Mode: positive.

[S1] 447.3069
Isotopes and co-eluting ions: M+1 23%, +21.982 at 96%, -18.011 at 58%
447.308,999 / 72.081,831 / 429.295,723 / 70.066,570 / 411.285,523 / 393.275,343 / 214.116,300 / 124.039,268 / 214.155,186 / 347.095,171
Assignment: Ranked ion formulas (unconfirmed): C22H43N2O7+ 0.87. If right, neutral C22H42N2O7, [M+H]+. If C22H43N2O7+: main product ions: 429.295 C22H41N2O6+, 411.285 C22H39N2O5+, 393.275 C22H37N2O4+, 124.039 C6H6NO2+, 72.081 C4H10N+, 70.066 C4H8N+. RT = 5.2 min Collision energy 40.

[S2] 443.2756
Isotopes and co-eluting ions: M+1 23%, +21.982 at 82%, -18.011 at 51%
407.254,999 = C22H35N2O5+ (loss of 2 H2O) / 443.278,841 = C22H39N2O7+ precursor / 72.081,728 = C4H10N+ / 425.265,661 = C22H37N2O6+ (loss of H2O) / 70.066,551 = C4H8N+ / 389.244,437 = C22H33N2O4+ (loss of 3 H2O) / 371.233,241 = C22H31N2O3+ (loss of H8O4) / 147.044,191 = C9H7O2+ / 213.846,173 / 177.055,139 = C10H9O3+
Assignment: Ion formula probably C22H39N2O7+. Another ion of the same compound would help confirm this. RT = 5.2 min Collision energy 40.

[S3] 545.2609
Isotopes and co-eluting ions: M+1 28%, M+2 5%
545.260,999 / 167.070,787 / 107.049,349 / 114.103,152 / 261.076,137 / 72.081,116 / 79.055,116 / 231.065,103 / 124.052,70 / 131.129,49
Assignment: Small ions: 131.129 C5H15N4+, 114.103 C5H12N3+, 107.049 C7H7O+, 79.055 C6H7+, 72.081 C4H10N+. Ranked ion formulas (unconfirmed): C27H37N4O8+ 0.46. RT = 5.2 min Collision energy 40.

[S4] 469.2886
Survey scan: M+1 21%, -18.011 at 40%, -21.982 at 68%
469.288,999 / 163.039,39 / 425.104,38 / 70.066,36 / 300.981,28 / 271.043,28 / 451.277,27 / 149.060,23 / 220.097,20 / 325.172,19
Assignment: Small ions: 70.066 C4H8N+. Often a marker: 70.066 (proline immonium); isomers are possible. RT = 5.2 min Collision energy 40.

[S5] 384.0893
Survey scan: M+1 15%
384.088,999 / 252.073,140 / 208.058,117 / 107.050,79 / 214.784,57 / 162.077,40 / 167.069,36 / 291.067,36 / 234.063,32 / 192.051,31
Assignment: Losses from the precursor: C6H8O6 to 208.058. Small ions: 107.050 C7H7O+. Ranked ion formulas (unconfirmed): C12H22N3O7S2+ 0.30. RT = 5.2 min Collision energy 40.

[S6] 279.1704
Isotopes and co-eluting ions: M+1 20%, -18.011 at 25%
177.055,999 = C10H9O3+ feruloyl acylium / 145.028,466 = C9H5O2+ / 279.170,389 = C15H23N2O3+ precursor / 117.034,98 = C8H5O+ / 149.024,62 = C8H5O3+ / 149.060,49 = C9H9O2+ (*C=Cc1ccc(O)c(OC)c1) / 178.059,49 / 86.097,30 / 136.076,22 / 103.124,22
Assignment: [M+H]+ of C15H22N2O3, probably Feruloylcadaverine, COc1cc(C=CC(=O)NCCCCCN)ccc1O. RT = 5.2 min Collision energy 40.
Possible structures for C15H22N2O3 [M+H]+ (probability): Feruloylcadaverine, COc1cc(C=CC(=O)NCCCCCN)ccc1O, p=0.71 | none of these, p=0.29

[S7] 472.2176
84.081,999 = C5H10N+ / 472.218,767 = C22H34NO10+ precursor / 185.081,240 = C9H13O4+ / 153.055,149 = C8H9O3+ / 144.102,137 = C7H14NO2+ / 288.145,118 = C13H22NO6+ / 207.065,88 = C11H11O4+ / 213.915,72 / 213.952,69 / 175.039,61 = C10H7O3+
Assignment: Ion C22H34NO10+, likely [M+H]+ of C22H33NO10; structure open. RT = 5.2 min Collision energy 40.
Possible structures for C22H33NO10 [M+H]+ (probability): COc1cc(OC2OC(COC(=O)CCN3CCCC3)C(O)C(O)C2O)cc(OC)c1OC (in silico), p=0.12 | none of these, p=0.88

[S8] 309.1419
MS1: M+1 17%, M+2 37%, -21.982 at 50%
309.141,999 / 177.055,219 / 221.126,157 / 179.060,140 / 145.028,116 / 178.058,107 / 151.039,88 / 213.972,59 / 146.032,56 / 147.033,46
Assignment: Ranked ion formulas (unconfirmed): C13H22N2NaO5+ 0.10. RT = 5.2 min Collision energy 40.

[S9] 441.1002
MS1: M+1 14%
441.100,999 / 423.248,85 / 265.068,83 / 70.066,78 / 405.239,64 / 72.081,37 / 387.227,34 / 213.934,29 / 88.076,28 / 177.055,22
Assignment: Losses from the precursor: C6H8O6 to 265.068. Small ions: 88.076 C4H10NO+, 72.081 C4H10N+, 70.066 C4H8N+. Often a marker: 70.066 (proline immonium); isomers are possible. RT = 5.2 min Collision energy 40.

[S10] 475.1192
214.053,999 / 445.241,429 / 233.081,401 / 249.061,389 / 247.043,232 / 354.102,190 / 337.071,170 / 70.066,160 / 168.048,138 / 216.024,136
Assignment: Ion formula probably C18H24N3O10S+. What was isolated is the M+1 isotope of that ion. The spectrum may be mixed. RT = 5.2 min Collision energy 40.

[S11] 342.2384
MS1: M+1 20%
342.238,999 = C17H32N3O4+ precursor / 70.066,239 = C4H8N+ / 142.086,124 = C7H12NO2+ / 124.076,104 = C7H10NO+ / 283.165,94 = C14H23N2O4+ (loss of C3H9N) / 237.160,89 = C13H21N2O2+ / 112.112,82 = C7H14N+ / 96.081,80 = C6H10N+ / 229.155,75 = C11H21N2O3+ / 181.049,70 = C9H9O4+
Assignment: Ion formula probably C17H32N3O4+. RT = 5.2 min Collision energy 40.

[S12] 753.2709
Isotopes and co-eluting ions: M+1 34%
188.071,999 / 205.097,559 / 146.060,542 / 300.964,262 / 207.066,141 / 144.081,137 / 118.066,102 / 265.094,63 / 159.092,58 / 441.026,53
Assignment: Ranked ion formulas (unconfirmed): C34H45N2O17+ 0.63. If C34H45N2O17+: assigned ions: 441.026 C12H13N2O16+, 265.094 C10H17O8+, 207.066 C11H11O4+, 205.097 C11H13N2O2+, 188.071 C11H10NO2+, 159.092 C10H11N2+, 146.060 C9H8NO+, 144.081 C10H10N+, 118.066 C8H8N+. RT = 5.2 min Collision energy 40.

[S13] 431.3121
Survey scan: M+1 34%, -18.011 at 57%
431.312,999 = C22H43N2O6+ precursor / 413.301,614 = C22H41N2O5+ (loss of H2O) / 72.081,579 = C4H10N+ / 70.066,505 = C4H8N+ / 395.290,437 = C22H39N2O4+ (loss of 2 H2O) / 377.281,295 = C22H37N2O3+ (loss of 3 H2O) / 214.068,266 / 110.976,237 / 403.091,229 / 227.079,215 = C10H13NO5+•
Assignment: Ion formula probably C22H43N2O6+. This spectrum alone may not be enough to confirm it. RT = 5.3 min Collision energy 40.
Possible structures for C22H42N2O6 [M+H]+ (probability): N-3-hydroxy-13-methyl-hexadecanoyl glycyl-serine, CC(C)CCCCCCCCCCCC(O)CC(=O)NCC(=O)NC(CO)C(=O)O, p=0.15 | none of these, p=0.85

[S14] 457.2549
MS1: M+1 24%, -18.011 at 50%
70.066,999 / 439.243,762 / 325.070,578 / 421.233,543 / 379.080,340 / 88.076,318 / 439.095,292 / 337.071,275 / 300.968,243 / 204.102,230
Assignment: Small ions: 88.076 C4H10NO+, 70.066 C4H8N+. Often a marker: 70.066 (proline immonium); isomers are possible. RT = 5.3 min Collision energy 40.

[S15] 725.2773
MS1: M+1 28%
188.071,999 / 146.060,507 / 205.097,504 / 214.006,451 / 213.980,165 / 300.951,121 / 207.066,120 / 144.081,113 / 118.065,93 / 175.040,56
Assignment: Small ions: 144.081 C10H10N+, 118.065 C8H8N+. RT = 5.3 min Collision energy 40.

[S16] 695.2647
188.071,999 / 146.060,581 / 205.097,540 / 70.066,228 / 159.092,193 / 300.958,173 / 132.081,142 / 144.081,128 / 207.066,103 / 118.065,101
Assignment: Small ions: 159.092 C10H11N2+, 144.081 C10H10N+, 132.081 C9H10N+, 118.065 C8H8N+, 70.066 C4H8N+. Often a marker: 159.092 (tryptophan immonium), 70.066 (proline immonium); isomers are possible. The spectrum may be mixed. RT = 5.3 min Collision energy 40.

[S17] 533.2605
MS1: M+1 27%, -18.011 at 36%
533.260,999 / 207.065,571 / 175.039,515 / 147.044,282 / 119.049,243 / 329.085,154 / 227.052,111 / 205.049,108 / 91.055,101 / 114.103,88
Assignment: Small ions: 114.103 C5H12N3+, 91.055 C7H7+. Often a marker: 91.055 (benzyl or tropylium); isomers are possible. Ranked ion formulas (unconfirmed): C26H37N4O8+ 0.11. RT = 5.3 min Collision energy 40.

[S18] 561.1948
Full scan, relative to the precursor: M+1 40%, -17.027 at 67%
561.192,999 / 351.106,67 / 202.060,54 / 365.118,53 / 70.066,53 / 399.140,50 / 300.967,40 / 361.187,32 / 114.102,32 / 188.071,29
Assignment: Small ions: 114.102 C5H12N3+, 70.066 C4H8N+. Often a marker: 70.066 (proline immonium); isomers are possible. RT = 5.3 min Collision energy 40.

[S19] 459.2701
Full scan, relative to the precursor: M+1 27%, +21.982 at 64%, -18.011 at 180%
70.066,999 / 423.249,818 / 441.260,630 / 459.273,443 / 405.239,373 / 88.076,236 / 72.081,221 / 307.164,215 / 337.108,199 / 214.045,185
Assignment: Losses from the precursor: H2O to 441.260, 2 H2O to 423.249, 3 H2O to 405.239. Ranked ion formulas (unconfirmed): C22H39N2O8+ 0.79. If right, neutral C22H38N2O8, [M+H]+. If C22H39N2O8+: assigned ions: 441.260 C22H37N2O7+, 423.249 C22H35N2O6+, 405.239 C22H33N2O5+, 88.076 C4H10NO+, 72.081 C4H10N+, 70.066 C4H8N+. RT = 5.3 min Collision energy 40.

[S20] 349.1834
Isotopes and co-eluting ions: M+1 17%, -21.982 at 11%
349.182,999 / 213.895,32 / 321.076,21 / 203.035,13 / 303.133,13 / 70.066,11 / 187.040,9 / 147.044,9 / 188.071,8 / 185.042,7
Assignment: Small ions: 70.066 C4H8N+. Often a marker: 70.066 (proline immonium); isomers are possible. RT = 5.3 min Collision energy 40.

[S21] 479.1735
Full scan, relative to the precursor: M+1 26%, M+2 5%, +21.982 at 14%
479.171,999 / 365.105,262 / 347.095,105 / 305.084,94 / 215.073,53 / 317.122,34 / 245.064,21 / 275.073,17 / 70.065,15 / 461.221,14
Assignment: Losses from the precursor: C6H10O5 to 317.122. Small ions: 70.065 C4H8N+. RT = 5.3 min Collision energy 40.

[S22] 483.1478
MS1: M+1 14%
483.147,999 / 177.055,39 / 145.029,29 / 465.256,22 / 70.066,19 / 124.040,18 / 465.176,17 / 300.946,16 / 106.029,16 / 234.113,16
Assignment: Small ions: 124.040 C6H6NO2+, 70.066 C4H8N+. Often a marker: 70.066 (proline immonium); isomers are possible. RT = 5.3 min Collision energy 40.

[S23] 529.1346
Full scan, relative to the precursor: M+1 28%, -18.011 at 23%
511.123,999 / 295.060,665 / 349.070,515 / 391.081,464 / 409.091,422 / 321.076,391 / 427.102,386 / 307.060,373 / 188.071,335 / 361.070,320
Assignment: Unassigned. RT = 5.3 min Collision energy 40.

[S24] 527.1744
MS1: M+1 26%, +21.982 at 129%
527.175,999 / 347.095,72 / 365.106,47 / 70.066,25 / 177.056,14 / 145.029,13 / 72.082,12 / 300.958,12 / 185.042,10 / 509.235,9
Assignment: Small ions: 72.082 C4H10N+, 70.066 C4H8N+. Often a marker: 70.066 (proline immonium); isomers are possible. RT = 5.3 min Collision energy 40.

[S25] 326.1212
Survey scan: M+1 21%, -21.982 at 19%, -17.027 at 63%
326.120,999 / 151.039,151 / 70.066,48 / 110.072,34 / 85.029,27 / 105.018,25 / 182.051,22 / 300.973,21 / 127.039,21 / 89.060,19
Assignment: Small ions: 110.072 C5H8N3+, 105.018 C3H5O4+, 89.060 C4H9O2+, 85.029 C4H5O2+, 70.066 C4H8N+. Often a marker: 110.072 (histidine immonium), 70.066 (proline immonium); isomers are possible. RT = 5.3 min Collision energy 40.

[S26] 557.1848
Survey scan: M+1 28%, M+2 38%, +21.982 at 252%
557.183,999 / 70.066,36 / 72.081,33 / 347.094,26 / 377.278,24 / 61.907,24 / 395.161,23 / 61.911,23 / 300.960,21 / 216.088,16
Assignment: Small ions: 72.081 C4H10N+, 70.066 C4H8N+. Often a marker: 70.066 (proline immonium); isomers are possible. RT = 5.3 min Collision energy 40.

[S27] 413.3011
413.304,999 = C22H41N2O5+ precursor / 203.053,666 / 72.081,579 = C4H10N+ / 395.290,457 = C22H39N2O4+ (loss of H2O) / 377.280,237 = C22H37N2O3+ (loss of 2 H2O) / 233.115,194 = C9H17N2O5+ / 70.066,176 = C4H8N+ / 89.108,105 = C4H13N2+ / 79.055,103 = C6H7+ / 81.071,100 = C6H9+
Assignment: Ion formula probably C22H41N2O5+. This spectrum alone may not be enough to confirm it. The spectrum may be mixed. RT = 5.3 min Collision energy 40.

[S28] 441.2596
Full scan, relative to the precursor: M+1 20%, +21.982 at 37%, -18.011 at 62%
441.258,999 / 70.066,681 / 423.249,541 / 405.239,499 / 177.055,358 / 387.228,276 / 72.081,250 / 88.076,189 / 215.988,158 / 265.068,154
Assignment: Losses from the precursor: 2 H2O to 405.239, 3 H2O to 387.228. Ranked ion formulas (unconfirmed): C22H37N2O7+ 0.82. If right, neutral C22H36N2O7, [M+H]+. If C22H37N2O7+: main product ions: 423.249 C22H35N2O6+, 405.239 C22H33N2O5+, 387.228 C22H31N2O4+, 177.055 C10H9O3+, 88.076 C4H10NO+, 72.081 C4H10N+, 70.066 C4H8N+. RT = 5.3 min Collision energy 40.

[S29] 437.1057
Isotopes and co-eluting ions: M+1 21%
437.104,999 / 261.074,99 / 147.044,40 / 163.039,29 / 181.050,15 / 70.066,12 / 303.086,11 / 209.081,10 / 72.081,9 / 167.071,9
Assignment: Losses from the precursor: C6H8O6 to 261.074. Small ions: 72.081 C4H10N+, 70.066 C4H8N+. RT = 5.3 min Collision energy 40.

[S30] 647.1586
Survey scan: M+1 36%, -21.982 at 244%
647.157,999 = C28H32NaO16+ precursor / 485.106,294 = C22H22NaO11+ / 467.095,140 = C22H20NaO10+ / 215.877,76 / 335.052,56 = C17H12NaO6+ / 629.146,41 / 275.075,37 = C9H16NaO8+ / 395.075,34 = C19H16NaO8+ / 449.083,34 = C22H18NaO9+ / 365.063,25 = C18H14NaO7+
Assignment: [M+Na]+ of C28H32O16; a weak lead is COc1cc(-c2cc(=O)c3c(O)c(C4OC(CO)C(O)C(O)C4O)c(O)cc3o2)ccc1OC1OC(CO)C(O)C(O)C1O or something close to it. Likely class: Flavonoids. RT = 5.3 min Collision energy 40.

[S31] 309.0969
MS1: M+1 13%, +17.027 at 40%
177.055,999 = C10H9O3+ / 145.028,438 = C9H5O2+ / 117.034,120 = C8H5O+ / 309.094,102 = C15H17O7+ precursor / 149.060,58 = C9H9O2+ / 69.034,58 = C4H5O+ / 178.058,50 / 97.029,42 = C5H5O2+ / 115.039,35 / 85.029,29
Assignment: Ion C15H17O7+, likely [M+H]+ of C15H16O7; structure open. Likely class: Cinnamic acids and derivatives. RT = 5.3 min Collision energy 40.

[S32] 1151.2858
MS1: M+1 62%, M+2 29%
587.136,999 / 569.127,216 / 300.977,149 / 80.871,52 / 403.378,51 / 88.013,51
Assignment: Composition C52H56NaO28+; not identified further. Another ion of the same compound would help confirm this. Some main peaks are unassigned, so the spectrum may be mixed. RT = 5.3 min Collision energy 40.

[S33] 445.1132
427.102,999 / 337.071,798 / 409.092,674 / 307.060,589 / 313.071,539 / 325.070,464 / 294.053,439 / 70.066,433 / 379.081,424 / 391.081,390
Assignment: Losses from the precursor: H2O to 427.102, C5H8O4 to 313.071. Small ions: 70.066 C4H8N+. Often a marker: 70.066 (proline immonium); isomers are possible. Ranked ion formulas (unconfirmed): C14H25N2O12S+ 0.27. The spectrum may be mixed. RT = 5.3 min Collision energy 40.

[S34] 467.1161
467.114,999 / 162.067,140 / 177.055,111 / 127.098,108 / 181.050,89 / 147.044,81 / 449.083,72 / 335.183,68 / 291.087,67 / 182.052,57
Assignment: Small ions: 127.098 C5H11N4+. Ranked ion formulas (unconfirmed): C18H23N6O5S2+ 0.15. The spectrum may be mixed. RT = 5.3 min Collision energy 40.

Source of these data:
Sample origin: Triticum aestivum
Acquired on: Thermo Q Exactive HF-X Orbitrap
Material: grain
Strain: Zhoumai 22
Extract: 80% methanol
Method: positive polarity, C18
Sample: sample source: wheat grains; cultivar: ZM22
Data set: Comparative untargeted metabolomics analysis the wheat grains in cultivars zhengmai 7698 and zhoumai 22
